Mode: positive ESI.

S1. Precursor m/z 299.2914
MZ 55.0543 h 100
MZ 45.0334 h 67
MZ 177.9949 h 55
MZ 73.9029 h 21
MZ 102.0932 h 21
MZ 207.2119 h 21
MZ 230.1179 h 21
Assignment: Tentative composition C19H39O2+. Confidence 0.78. Retention time: 1800 s. Collision energy 20.
Possible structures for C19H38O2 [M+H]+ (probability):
- 26% FA 19:0, CCCCCCCCCCCCCCCCCCC(=O)O
- 5% 11-hydroxynonadecan-2-one, CCCCCCCCC(O)CCCCCCCCC(C)=O
- 3% 13-hydroxynonadecan-2-one, CCCCCCC(O)CCCCCCCCCCC(C)=O
- 66% other

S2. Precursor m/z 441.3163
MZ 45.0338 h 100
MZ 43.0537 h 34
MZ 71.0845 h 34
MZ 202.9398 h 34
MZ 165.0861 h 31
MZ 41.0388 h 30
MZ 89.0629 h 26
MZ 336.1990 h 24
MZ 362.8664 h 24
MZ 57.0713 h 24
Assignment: Small ions: 71.0845 C5H11+, 43.0537 C3H7+, 41.0388 C3H5+. No confident formula. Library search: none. Retention time: 1801 s. Collision energy 20.

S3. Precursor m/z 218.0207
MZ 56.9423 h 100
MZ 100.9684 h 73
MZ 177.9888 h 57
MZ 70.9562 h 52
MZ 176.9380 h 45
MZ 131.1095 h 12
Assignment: Reads as inorganic or metal-containing ion. Confidence 0.65. Retention time: 1801 s. Collision energy 20.

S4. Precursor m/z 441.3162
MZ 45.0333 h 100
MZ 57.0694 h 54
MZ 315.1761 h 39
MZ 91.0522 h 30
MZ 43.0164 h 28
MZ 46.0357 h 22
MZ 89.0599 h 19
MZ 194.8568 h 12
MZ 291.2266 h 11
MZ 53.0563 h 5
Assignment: Small ions: 57.0694 C4H9+, 45.0333 C2H5O+. No confident formula. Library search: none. Retention time: 1802 s. Collision energy 20.

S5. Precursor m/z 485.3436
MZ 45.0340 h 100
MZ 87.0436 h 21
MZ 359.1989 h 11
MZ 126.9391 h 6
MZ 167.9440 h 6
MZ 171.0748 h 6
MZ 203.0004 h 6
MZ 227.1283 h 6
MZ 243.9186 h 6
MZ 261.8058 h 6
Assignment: Small ions: 171.0748 C7H11N2O3+, 87.0436 C4H7O2+. No confident formula. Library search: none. Retention time: 1802 s. Collision energy 20.

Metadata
Organism: Homo sapiens
Mass spectrometer: Bruker TIMS tof MS
Sample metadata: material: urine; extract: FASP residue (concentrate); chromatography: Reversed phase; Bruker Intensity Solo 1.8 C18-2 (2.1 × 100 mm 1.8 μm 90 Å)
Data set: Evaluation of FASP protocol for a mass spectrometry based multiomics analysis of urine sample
